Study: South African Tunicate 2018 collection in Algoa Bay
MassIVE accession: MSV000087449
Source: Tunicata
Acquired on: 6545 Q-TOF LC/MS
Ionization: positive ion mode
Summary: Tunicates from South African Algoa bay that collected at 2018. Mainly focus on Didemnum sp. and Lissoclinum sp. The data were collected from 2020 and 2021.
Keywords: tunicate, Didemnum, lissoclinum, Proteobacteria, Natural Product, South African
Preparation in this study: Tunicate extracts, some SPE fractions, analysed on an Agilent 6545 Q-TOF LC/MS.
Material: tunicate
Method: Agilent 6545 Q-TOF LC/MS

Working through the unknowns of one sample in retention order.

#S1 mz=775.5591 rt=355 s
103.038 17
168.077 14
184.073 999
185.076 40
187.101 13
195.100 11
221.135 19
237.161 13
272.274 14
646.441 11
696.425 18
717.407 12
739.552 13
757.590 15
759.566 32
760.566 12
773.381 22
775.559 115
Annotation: Best ion formula, uncertain: C41H80N2O9P+. Estimated probability 0.59.

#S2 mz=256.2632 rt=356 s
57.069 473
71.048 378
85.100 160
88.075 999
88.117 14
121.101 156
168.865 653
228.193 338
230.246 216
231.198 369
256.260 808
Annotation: Low-mass fragments fit 88.075 C4H10NO+, 57.069 C4H9+. No confident formula. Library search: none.

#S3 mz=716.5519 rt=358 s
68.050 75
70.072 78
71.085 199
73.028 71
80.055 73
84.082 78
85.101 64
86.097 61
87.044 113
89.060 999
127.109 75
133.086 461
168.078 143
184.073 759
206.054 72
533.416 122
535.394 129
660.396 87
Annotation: Low-mass fragments fit 89.060 C4H9O2+, 87.044 C4H7O2+, 86.097 C5H12N+, 85.101 C6H13+, 73.028 C3H5O2+, 71.085 C5H11+, 68.050 C4H6N+. No confident formula. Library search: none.

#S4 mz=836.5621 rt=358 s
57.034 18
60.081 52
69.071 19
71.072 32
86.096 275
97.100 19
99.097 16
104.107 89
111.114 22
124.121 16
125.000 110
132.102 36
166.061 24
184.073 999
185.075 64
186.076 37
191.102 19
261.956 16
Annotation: Low-mass fragments fit 104.107 C5H14NO+, 86.096 C5H12N+, 60.081 C3H10N+. No confident formula. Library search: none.

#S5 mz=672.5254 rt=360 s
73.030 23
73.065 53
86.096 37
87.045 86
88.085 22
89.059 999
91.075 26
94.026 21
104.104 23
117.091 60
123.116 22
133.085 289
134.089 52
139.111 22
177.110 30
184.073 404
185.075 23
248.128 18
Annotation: Low-mass fragments fit 117.091 C6H13O2+, 89.059 C4H9O2+. No confident formula. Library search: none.

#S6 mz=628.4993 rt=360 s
87.043 53 C4H7O2+
89.059 799 C4H9O2+
90.063 63
131.069 55
133.085 999 C6H13O3+
134.088 90
177.112 422 C8H17O4+
184.073 184
221.138 102 C10H21O5+
265.162 47
283.175 43 C12H27O7+
309.194 35
327.201 76 C14H31O8+
371.228 49 C16H35O9+
415.253 959 C18H39O10+
416.256 212
417.258 97
628.499 311 precursor
Annotation: C32H70NO10+; most likely C32H66O10 as [M+NH4]+. No structure assigned. Likely class: Organooxygen compounds. Estimated probability 0.77.
Candidates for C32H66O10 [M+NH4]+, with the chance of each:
  CCCCCCCCCCCCCCOCCOCCOCCOCCOCCOCCOCCOCCOCCO (0.29)
  CCCCCCCCCCCCC(C)OCCOCCOCCOCCOCCOCCOCCOCCOCCO (in silico) (0.04)
  not listed (0.67)

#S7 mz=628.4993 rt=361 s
89.060 839 C4H9O2+
90.062 42
131.072 32
133.086 719 C6H13O3+
134.089 94
177.112 310 C8H17O4+
178.114 53
184.073 115
221.138 67 C10H21O5+
265.163 95
309.194 24
327.202 40
371.226 61 C16H35O9+
415.253 999 C18H39O10+
416.256 251
417.259 44
612.478 23
628.499 164 precursor
Annotation: C32H70NO10+; most likely C32H66O10 as [M+NH4]+. No structure assigned. Estimated probability 0.77.
Candidates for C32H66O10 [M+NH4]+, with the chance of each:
  CCCCCCCCCCCCCCOCCOCCOCCOCCOCCOCCOCCOCCOCCO (0.29)
  CCCCCCCCCCCCC(C)OCCOCCOCCOCCOCCOCCOCCOCCOCCO (in silico) (0.04)
  not listed (0.67)

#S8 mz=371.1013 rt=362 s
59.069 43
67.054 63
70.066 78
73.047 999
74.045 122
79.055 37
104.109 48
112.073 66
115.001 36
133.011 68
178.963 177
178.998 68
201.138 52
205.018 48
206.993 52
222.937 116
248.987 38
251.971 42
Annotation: Reads as siloxane background ion. Estimated probability 0.95.

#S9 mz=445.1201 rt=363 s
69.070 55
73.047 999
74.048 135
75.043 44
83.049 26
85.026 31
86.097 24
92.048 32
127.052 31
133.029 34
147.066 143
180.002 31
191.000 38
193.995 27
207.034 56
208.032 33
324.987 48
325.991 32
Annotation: Reads as siloxane background ion. Estimated probability 0.95.

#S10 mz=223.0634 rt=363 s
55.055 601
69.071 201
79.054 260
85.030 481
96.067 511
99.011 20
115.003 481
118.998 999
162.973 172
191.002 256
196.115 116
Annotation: Low-mass fragments fit 79.054 C6H7+, 55.055 C4H7+. No confident formula. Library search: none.

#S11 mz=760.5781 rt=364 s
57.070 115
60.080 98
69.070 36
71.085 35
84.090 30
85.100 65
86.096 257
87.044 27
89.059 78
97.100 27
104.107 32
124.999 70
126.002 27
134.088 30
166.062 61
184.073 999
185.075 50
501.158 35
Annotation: Low-mass fragments fit 89.059 C4H9O2+, 86.096 C5H12N+, 60.080 C3H10N+, 57.070 C4H9+. No confident formula. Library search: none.

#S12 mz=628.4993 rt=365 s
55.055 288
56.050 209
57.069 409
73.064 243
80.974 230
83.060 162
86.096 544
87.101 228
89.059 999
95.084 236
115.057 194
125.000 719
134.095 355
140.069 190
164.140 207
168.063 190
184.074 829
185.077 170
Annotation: Low-mass fragments fit 89.059 C4H9O2+, 86.096 C5H12N+, 83.060 C4H7N2+, 57.069 C4H9+, 56.050 C3H6N+, 55.055 C4H7+. No confident formula. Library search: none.

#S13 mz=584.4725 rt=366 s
57.033 32
87.043 36
89.060 741 C4H9O2+
90.063 57
104.107 33
133.085 847 C6H13O3+
134.090 137
177.112 297 C8H17O4+
178.114 61
184.074 146
239.146 29
265.163 49 C12H25O6+
283.174 57 C12H27O7+
327.202 43 C14H31O8+
371.228 999 C16H35O9+
372.232 150
373.230 49
584.473 72 precursor
Annotation: Tentatively CCCCCCCCCCCCCCOCCOCCOCCOCCOCCOCCOCCOCCO or a related isomer (C30H62O9, [M+NH4]+). Likely class: Organooxygen compounds. Estimated probability 0.56.
Candidates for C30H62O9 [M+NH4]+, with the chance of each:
  CCCCCCCCCCCCCCOCCOCCOCCOCCOCCOCCOCCOCCO (0.56)
  not listed (0.44)

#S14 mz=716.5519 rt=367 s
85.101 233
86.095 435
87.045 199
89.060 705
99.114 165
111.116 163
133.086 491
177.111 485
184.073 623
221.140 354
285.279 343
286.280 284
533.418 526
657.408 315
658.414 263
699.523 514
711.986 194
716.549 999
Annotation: Precursor loses NH3 to 699.523. Low-mass fragments fit 111.116 C8H15+, 89.060 C4H9O2+, 87.045 C4H7O2+, 86.095 C5H12N+, 85.101 C6H13+. No confident formula. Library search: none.

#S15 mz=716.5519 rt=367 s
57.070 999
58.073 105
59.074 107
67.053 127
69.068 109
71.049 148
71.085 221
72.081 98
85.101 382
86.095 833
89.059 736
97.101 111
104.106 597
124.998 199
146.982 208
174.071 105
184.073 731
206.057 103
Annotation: Low-mass fragments fit 104.106 C5H14NO+, 97.101 C7H13+, 89.059 C4H9O2+, 86.095 C5H12N+, 85.101 C6H13+, 72.081 C4H10N+, 71.085 C5H11+, 71.049 C4H7O+, 57.070 C4H9+. No confident formula. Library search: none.
